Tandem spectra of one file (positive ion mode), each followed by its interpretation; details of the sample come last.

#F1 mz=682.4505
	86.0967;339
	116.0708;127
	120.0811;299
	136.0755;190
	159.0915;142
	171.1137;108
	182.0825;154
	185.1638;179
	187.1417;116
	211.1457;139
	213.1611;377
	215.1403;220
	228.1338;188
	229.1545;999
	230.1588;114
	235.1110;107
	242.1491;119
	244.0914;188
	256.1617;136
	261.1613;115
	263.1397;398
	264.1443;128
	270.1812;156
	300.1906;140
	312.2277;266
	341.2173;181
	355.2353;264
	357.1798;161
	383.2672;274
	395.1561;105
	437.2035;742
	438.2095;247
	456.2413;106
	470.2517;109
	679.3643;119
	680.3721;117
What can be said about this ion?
C33H60N7O8+; most likely C33H59N7O8 as [M+H]+. No structure assigned. This scan alone may not settle the call. Confidence 0.86. It comes off at 3.8 min.

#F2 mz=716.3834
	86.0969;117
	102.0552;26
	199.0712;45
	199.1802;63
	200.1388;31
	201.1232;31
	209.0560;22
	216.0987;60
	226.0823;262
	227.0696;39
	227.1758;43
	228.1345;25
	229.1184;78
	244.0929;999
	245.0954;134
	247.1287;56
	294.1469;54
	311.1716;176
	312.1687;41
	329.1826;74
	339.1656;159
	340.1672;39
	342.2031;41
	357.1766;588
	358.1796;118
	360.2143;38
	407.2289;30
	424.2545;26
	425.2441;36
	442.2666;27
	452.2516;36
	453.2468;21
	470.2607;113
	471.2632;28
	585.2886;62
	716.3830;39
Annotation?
Tentatively CCC(C)C(NC(=O)C(CC(C)C)NC(=O)C(CCC(N)=O)NC(=O)C(N)CC(=O)O)C(=O)NC(CC(=O)O)C(=O)NC(CC(C)C)C(=O)O or a related isomer (C31H53N7O12, [M+H]+). Class: Carboxylic acids and derivatives. Confidence 0.51. It comes off at 3.8 min.

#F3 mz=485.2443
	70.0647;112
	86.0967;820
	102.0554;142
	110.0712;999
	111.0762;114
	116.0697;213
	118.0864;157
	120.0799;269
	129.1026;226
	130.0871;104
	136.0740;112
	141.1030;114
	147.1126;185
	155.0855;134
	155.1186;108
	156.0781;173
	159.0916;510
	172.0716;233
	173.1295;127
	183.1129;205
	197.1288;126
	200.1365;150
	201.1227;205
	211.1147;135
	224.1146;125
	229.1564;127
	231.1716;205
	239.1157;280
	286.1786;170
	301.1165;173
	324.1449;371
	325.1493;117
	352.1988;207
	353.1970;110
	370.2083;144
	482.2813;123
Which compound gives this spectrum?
By mass alone: 155.0855 C12H11+, 141.1030 C7H13N2O+, 129.1026 C6H13N2O+, 118.0864 C5H12NO2+, 116.0697 C5H10NO2+, 102.0554 C4H8NO2+, 86.0967 C5H12N+, 70.0647 C4H8N+. Commonly read as 86.0967 (leucine or isoleucine immonium), though other structures fit. Tentative formulas, best first: C18H37N4O11+, score 0.12. It comes off at 3.4 min.

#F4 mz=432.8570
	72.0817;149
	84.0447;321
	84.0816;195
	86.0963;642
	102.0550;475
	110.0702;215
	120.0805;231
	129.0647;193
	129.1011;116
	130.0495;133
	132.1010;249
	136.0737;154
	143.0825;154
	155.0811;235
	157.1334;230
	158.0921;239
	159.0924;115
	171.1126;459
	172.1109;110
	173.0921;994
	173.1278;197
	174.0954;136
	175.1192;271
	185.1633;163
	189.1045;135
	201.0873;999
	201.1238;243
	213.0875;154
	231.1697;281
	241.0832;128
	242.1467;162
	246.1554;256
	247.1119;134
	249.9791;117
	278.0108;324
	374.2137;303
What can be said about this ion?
By mass alone: 130.0495 C5H8NO3+, 120.0805 C8H10N+, 102.0550 C4H8NO2+, 86.0963 C5H12N+, 84.0816 C5H10N+, 84.0447 C4H6NO+, 72.0817 C4H10N+. Commonly read as 120.0805 (phenylalanine immonium), 86.0963 (leucine or isoleucine immonium), 84.0816 (lysine or pipecolate immonium), though other structures fit. It comes off at 2.9 min.

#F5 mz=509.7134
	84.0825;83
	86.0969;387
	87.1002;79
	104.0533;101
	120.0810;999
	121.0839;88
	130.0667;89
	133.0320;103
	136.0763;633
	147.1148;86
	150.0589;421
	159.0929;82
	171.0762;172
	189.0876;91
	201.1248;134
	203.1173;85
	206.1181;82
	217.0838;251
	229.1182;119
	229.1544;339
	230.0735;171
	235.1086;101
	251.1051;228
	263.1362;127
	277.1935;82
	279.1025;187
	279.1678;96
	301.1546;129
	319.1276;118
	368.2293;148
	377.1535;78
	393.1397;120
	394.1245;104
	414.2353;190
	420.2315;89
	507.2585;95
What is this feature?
By mass alone: 136.0763 C8H10NO+, 120.0810 C8H10N+, 86.0969 C5H12N+. Commonly read as 136.0763 (tyrosine immonium), 120.0810 (phenylalanine immonium), 86.0969 (leucine or isoleucine immonium), though other structures fit. It comes off at 4.0 min.

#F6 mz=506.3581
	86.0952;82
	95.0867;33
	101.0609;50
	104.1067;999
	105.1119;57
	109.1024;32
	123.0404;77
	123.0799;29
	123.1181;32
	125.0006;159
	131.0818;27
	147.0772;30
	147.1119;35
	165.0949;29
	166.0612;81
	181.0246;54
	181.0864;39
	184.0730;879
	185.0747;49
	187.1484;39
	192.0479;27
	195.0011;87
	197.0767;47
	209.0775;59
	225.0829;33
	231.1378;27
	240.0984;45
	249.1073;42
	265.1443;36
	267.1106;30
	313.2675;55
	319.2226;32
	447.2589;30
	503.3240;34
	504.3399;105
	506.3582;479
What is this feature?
Probably LPC O-18:2, C26H52NO6P, as [M+H]+. Confidence 0.90. It comes off at 6.6 min.

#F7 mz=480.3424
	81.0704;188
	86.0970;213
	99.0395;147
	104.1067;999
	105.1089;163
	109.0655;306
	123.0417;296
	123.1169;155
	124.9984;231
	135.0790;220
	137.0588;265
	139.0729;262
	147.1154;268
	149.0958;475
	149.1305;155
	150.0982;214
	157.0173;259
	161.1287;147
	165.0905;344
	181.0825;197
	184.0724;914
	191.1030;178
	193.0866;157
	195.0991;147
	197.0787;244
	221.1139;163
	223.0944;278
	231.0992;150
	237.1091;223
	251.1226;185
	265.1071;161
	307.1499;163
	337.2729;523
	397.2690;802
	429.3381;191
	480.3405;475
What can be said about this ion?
By mass alone: 123.1169 C9H15+, 109.0655 C7H9O+, 104.1067 C5H14NO+, 86.0970 C5H12N+, 81.0704 C6H9+. Commonly read as 104.1067 (choline), though other structures fit. It comes off at 6.4 min.

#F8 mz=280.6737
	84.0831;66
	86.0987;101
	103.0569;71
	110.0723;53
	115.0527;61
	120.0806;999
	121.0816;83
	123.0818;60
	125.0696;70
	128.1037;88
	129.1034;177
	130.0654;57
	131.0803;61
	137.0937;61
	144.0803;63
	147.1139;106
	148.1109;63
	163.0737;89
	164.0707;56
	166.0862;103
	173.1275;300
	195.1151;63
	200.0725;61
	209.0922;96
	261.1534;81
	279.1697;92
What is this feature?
No annotation. It comes off at 1.4 min.

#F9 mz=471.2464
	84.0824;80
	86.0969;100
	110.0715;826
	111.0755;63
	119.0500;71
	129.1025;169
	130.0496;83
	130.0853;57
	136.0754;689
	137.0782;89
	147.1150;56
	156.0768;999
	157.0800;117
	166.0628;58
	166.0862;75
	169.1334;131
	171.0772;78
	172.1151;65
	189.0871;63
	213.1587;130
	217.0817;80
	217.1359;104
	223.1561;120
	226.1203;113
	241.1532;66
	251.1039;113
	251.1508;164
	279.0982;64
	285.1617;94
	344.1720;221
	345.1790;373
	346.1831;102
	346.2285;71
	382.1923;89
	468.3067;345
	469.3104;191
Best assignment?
By mass alone: 130.0496 C5H8NO3+, 86.0969 C5H12N+. It comes off at 4.1 min.

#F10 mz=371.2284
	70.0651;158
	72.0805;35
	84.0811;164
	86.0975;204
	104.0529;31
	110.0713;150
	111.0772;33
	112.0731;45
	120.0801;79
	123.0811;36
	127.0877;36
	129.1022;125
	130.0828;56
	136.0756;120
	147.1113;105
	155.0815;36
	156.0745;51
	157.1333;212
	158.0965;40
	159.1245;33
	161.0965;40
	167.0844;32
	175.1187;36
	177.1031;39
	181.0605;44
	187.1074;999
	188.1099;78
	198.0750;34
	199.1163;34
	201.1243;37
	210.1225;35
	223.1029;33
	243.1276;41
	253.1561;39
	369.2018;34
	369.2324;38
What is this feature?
By mass alone: 120.0801 C8H10N+, 86.0975 C5H12N+, 84.0811 C5H10N+, 70.0651 C4H8N+. Commonly read as 86.0975 (leucine or isoleucine immonium), 84.0811 (lysine or pipecolate immonium), 70.0651 (proline immonium), though other structures fit. Tentative formulas, best first: C17H31N4O5+, score 0.11. It comes off at 2.5 min.

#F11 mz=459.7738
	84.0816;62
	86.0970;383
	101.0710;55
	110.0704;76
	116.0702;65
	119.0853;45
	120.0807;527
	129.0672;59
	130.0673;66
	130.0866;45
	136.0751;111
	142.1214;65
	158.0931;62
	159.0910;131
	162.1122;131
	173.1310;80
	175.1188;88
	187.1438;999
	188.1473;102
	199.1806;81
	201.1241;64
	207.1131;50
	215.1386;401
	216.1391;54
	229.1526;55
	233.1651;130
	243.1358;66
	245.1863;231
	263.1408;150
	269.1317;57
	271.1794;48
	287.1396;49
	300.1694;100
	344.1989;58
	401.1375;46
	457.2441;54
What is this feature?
By mass alone: 159.0910 C10H11N2+, 120.0807 C8H10N+, 116.0702 C5H10NO2+, 101.0710 C4H9N2O+, 86.0970 C5H12N+, 84.0816 C5H10N+. Commonly read as 120.0807 (phenylalanine immonium), 86.0970 (leucine or isoleucine immonium), though other structures fit. It comes off at 3.7 min.

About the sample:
Sample origin: Mus musculus
Acquired on: maXis
Preparation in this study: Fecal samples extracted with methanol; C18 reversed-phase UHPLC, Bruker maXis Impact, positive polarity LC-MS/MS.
Run details: method: C18 RP-UHPLC, positive mode, maXis Impact; extract: methanol; material: feces
Dataset: SEED Mouse Fecal
